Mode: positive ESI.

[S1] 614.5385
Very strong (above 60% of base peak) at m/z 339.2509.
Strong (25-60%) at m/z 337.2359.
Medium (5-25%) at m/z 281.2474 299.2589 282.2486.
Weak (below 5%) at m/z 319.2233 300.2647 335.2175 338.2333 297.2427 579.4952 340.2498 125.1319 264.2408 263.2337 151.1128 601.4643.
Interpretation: Composition C36H72NO6+; not identified further. Another ion of the same compound would help confirm this. Some main peaks are unassigned, so the spectrum may be mixed. Eluted at 6.0 min.

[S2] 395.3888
Very strong (above 60% of base peak) at m/z 377.3831 85.1025 [C6H13+] 153.1289 [C10H17O+] 167.1451 [C11H19O+].
Strong (25-60%) at m/z 359.3673 [C26H47+ (2 H2O lost)] 149.1321 [C11H17+] 121.1023 [C9H13+] 195.1740 [C13H23O+] 95.0867 [C7H11+] 139.1128 [C9H15O+] 143.1061 [C8H15O2+] 111.1170 [C8H15+] 209.1900 [C14H25O+ (C12H26O lost)] 81.0705 [C6H9+] 111.0823 [C7H11O+] 213.1884 181.1607 [C12H21O+] 185.1555 [C11H21O2+] 113.1331 [C8H17+].
Medium (5-25%) at m/z 251.2338 97.0681 233.2299.
Interpretation: Best ion formula, uncertain: C26H51O2+. (p = 0.86). Eluted at 6.0 min.
Candidates for C26H52O3 [M+H-H2O]+, with the chance of each: 20-hydroxyhexacosanoic acid, CCCCCCC(O)CCCCCCCCCCCCCCCCCCC(=O)O, p=0.05; 9-hydroxyhexacosanoic acid, CCCCCCCCCCCCCCCCCC(O)CCCCCCCC(=O)O, p=0.03; 25-hydroxyhexacosanoic acid, CC(O)CCCCCCCCCCCCCCCCCCCCCCCC(=O)O, p=0.03; other, p=0.89

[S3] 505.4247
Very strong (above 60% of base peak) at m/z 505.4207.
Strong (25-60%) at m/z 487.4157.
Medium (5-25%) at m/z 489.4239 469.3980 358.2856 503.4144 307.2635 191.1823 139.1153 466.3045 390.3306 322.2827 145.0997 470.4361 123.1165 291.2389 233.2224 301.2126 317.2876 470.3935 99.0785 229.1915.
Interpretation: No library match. No confident formula. Neutral losses: H2O to 487.4157. Eluted at 6.0 min.

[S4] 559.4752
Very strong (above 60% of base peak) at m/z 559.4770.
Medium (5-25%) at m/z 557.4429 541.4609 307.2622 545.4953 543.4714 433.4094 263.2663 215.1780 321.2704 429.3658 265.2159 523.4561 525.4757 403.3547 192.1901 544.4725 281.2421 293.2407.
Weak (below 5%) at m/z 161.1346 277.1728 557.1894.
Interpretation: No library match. No confident formula. Neutral losses: H2O to 541.4609, 2 H2O to 523.4561. Eluted at 6.1 min.

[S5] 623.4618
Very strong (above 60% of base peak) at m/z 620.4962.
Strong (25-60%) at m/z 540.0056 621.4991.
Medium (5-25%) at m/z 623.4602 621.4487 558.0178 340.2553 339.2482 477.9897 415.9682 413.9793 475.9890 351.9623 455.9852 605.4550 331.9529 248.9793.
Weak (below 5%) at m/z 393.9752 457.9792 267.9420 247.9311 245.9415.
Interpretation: Best ion formula, uncertain: C38H64NaO5+. Another ion of the same compound would help confirm this. Eluted at 6.1 min.

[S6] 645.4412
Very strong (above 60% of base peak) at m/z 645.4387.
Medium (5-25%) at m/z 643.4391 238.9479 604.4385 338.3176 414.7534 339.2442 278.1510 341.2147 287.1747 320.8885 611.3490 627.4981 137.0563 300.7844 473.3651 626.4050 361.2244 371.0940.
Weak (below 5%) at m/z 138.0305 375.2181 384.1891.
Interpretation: Best ion formula, uncertain: C42H62O3P+. Another ion of the same compound would help confirm this. Eluted at 6.4 min.

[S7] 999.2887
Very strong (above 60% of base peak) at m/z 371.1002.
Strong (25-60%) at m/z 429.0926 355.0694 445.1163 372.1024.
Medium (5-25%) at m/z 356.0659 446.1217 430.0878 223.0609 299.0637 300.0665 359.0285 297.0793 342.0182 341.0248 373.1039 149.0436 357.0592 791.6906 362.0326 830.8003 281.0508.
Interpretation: Reads as siloxane background ion. (p = 0.95). Eluted at 6.9 min.

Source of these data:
Sample origin: Homo sapiens
Instrument: maXis
Preparation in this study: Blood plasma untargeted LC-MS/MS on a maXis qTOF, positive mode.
Sample metadata: clinical group: after antibiotics; time: 360 min after dosing; material: blood plasma; method: LC-MS/MS positive mode maXis; treatment: probe drugs (omeprazole, dextromethorphan, caffeine, midazolam)
Study: INN - Drug Metabolism Blood
MassIVE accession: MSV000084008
